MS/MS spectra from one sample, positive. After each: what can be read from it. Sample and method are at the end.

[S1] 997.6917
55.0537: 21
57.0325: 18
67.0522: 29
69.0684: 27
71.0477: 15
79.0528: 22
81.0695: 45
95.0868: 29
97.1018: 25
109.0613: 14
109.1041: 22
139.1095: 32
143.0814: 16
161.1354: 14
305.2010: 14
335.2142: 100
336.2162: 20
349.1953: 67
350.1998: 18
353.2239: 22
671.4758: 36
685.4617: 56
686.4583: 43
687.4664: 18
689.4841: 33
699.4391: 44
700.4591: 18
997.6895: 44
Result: Composition C57H98NaO12+; not identified further. Likely class: Glycerolipids. Eluted at 203 s.
Fragment ions: 997.6895 C57H98NaO12+ (precursor); 671.4758 C37H67O10+; 139.1095 C7H16NaO+; 109.0613 C5H10NaO+; 97.1018 C7H13+; 95.0868 C7H11+; 81.0695 C6H9+; 71.0477 C4H7O+; 69.0684 C5H9+; 57.0325 C3H5O+; 55.0537 C4H7+

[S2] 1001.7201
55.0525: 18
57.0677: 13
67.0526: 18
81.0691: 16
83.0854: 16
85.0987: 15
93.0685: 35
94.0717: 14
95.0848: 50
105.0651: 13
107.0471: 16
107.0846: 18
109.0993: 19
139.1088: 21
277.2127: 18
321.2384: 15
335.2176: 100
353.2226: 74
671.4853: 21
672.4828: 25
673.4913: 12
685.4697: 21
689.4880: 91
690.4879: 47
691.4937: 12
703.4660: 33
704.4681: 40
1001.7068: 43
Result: Best ion formula, uncertain: C57H102NaO12+. Eluted at 203 s.
Fragment ions: 685.4697 C39H66NaO8+; 673.4913 C37H69O10+; 139.1088 C7H16NaO+; 107.0846 C8H11+; 107.0471 C5H8NaO+; 95.0848 C7H11+; 83.0854 C6H11+; 81.0691 C6H9+; 55.0525 C4H7+

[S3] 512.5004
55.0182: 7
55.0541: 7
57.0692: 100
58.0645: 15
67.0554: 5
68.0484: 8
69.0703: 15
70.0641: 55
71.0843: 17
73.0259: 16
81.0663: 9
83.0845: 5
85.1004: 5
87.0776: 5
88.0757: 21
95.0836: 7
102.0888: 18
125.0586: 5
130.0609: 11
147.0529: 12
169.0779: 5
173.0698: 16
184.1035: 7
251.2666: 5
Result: Tentative formulas, best first: C32H66NO3+ (69% of fragment height). If C32H66NO3+: assigned ions: 125.0586 C7H9O2+, 95.0836 C7H11+, 88.0757 C4H10NO+, 85.1004 C6H13+, 83.0845 C6H11+, 71.0843 C5H11+, 70.0641 C4H8N+, 69.0703 C5H9+, 68.0484 C4H6N+, 67.0554 C5H7+, 58.0645 C3H8N+, 57.0692 C4H9+, 55.0541 C4H7+, 55.0182 C3H3O+. Eluted at 205 s.

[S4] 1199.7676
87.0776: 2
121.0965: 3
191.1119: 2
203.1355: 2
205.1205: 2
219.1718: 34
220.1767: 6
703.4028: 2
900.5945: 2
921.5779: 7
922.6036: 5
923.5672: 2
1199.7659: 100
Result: Likely Antioxidant 1010, CC(C)(C)c1cc(CCC(=O)OCC(COC(=O)CCc2cc(C(C)(C)C)c(O)c(C(C)(C)C)c2)(COC(=O)CCc2cc(C(C)(C)C)c(O)c(C(C)(C)C)c2)COC(=O)CCc2cc(C(C)(C)C)c(O)c(C(C)(C)C)c2)cc(C(C)(C)C)c1O (C73H108O12, [M+Na]+). Likely class: Carboxylic acids and derivatives. This scan alone may not settle the call. Eluted at 206 s.
Candidates for C73H108O12 [M+Na]+, with the chance of each: 0.86 Antioxidant 1010, CC(C)(C)c1cc(CCC(=O)OCC(COC(=O)CCc2cc(C(C)(C)C)c(O)c(C(C)(C)C)c2)(COC(=O)CCc2cc(C(C)(C)C)c(O)c(C(C)(C)C)c2)COC(=O)CCc2cc(C(C)(C)C)c(O)c(C(C)(C)C)c2)cc(C(C)(C)C)c1O; 0.14 not listed

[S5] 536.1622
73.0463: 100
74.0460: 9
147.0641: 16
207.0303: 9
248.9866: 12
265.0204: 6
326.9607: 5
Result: Reads as siloxane background ion. Eluted at 209 s.

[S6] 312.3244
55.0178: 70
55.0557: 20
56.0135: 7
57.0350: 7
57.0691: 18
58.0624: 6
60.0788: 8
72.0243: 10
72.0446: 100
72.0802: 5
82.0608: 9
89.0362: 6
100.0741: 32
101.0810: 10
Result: Likely formula C20H41NO ([M+H]+, ion C20H42NO+). Likely class: Fatty Acyls. Eluted at 210 s.
Fragment ions: 100.0741 C5H10NO+; 72.0802 C4H10N+; 72.0446 C3H6NO+; 57.0691 C4H9+; 55.0178 C3H3O+

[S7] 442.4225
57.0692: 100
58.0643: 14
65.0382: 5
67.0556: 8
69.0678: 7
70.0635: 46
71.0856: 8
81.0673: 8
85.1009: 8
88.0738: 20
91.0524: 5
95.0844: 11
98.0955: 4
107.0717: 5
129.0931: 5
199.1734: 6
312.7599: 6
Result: Tentative formulas, best first: C27H56NO3+ (75% of fragment height). Top candidate: [M+H]+ of C27H55NO3. If C27H56NO3+: peaks explained: 98.0955 C6H12N+, 95.0844 C7H11+, 91.0524 C7H7+, 88.0738 C4H10NO+, 85.1009 C6H13+, 71.0856 C5H11+, 70.0635 C4H8N+, 67.0556 C5H7+, 65.0382 C5H5+, 58.0643 C3H8N+, 57.0692 C4H9+. Eluted at 210 s.

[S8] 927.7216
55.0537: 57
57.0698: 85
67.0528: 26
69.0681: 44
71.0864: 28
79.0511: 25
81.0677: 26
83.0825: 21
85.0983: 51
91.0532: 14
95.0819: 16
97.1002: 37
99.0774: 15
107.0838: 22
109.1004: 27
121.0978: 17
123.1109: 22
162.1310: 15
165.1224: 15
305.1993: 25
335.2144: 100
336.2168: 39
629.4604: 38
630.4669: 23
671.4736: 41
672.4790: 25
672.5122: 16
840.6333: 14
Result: Composition C55H100NaO9+; not identified further. Likely class: Glycerolipids. This scan alone may not settle the call. Eluted at 211 s.
Fragment ions: 109.1004 C8H13+; 97.1002 C7H13+; 71.0864 C5H11+; 69.0681 C5H9+; 57.0698 C4H9+; 55.0537 C4H7+

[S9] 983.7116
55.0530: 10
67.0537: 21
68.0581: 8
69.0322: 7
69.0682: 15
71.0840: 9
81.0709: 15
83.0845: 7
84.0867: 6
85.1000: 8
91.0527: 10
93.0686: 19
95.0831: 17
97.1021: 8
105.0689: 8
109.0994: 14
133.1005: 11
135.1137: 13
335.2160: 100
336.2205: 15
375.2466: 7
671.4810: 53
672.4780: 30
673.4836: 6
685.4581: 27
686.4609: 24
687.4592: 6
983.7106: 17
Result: Likely formula C57H100O11 ([M+Na]+, ion C57H100NaO11+). Likely class: Glycerolipids. Eluted at 212 s.
Fragment ions: 983.7106 C57H100NaO11+ (precursor); 375.2466 C21H36NaO4+; 335.2160 C18H32NaO4+; 133.1005 C10H13+; 105.0689 C8H9+; 97.1021 C7H13+; 85.1000 C6H13+; 83.0845 C6H11+; 81.0709 C6H9+; 71.0840 C5H11+; 69.0682 C5H9+; 67.0537 C5H7+; 55.0530 C4H7+

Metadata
Species: Antarctic bacteria
MS platform: Agilent QTOF
Data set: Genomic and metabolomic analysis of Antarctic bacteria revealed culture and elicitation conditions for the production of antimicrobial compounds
